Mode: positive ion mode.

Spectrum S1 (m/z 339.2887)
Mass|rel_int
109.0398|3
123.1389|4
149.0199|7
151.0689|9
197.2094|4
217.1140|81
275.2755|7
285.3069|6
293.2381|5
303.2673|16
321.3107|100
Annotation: Composition C21H39O3+; not identified further. This scan alone may not settle the call. Some main peaks are unassigned, so the spectrum may be mixed. RT = 15.4 min

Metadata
Source: Homo sapiens
MS platform: LTQ Orbitrap Velos
Preparation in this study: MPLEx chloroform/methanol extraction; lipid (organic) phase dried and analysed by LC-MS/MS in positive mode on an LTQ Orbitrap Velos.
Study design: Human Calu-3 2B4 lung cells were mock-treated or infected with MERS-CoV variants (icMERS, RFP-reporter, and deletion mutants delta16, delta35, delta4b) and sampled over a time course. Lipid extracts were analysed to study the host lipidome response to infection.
Treatment: MERS-CoV expressing RFP infection
Method: lipidomics, positive mode
Material: Calu-3 2B4 cells
Time: 0 hours
Study: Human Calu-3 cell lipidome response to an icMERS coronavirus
